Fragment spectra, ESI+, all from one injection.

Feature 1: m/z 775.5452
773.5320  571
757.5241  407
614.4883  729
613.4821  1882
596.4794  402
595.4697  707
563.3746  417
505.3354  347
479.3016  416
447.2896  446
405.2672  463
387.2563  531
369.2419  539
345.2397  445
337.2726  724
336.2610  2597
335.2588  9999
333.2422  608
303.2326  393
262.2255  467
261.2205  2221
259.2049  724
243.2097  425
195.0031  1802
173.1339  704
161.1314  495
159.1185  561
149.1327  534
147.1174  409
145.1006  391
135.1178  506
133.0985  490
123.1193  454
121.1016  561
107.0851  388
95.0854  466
Low-mass fragments fit 149.1327 C11H17+, 121.1016 C9H13+. No formula scored well. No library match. RT = 610 s

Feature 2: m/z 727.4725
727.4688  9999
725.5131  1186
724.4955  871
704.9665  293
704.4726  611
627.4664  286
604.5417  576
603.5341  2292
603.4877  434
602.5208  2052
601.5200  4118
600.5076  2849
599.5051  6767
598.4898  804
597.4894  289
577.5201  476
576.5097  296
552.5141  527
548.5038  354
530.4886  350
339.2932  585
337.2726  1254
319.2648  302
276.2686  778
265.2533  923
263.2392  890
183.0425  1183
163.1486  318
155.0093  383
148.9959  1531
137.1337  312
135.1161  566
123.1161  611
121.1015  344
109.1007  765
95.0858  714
Low-mass fragments fit 121.1015 C9H13+, 109.1007 C8H13+, 95.0858 C7H11+. No formula scored well. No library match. RT = 608 s

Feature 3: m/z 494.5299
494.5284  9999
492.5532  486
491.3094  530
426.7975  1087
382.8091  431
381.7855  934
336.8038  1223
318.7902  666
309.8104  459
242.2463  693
Reads as inorganic or metal-containing ion. RT = 665 s

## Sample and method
Source given for the study: food metagenome
Mass spectrometer: maXis
Preparation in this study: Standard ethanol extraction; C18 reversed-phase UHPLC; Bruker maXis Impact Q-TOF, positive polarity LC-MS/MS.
Run details: method: C18 RP-UHPLC, positive mode LC-MS/MS, Bruker maXis Impact; material: lemon peel; extract: ethanol
Title: GFOP - Food - Plate2 fruit vegetable
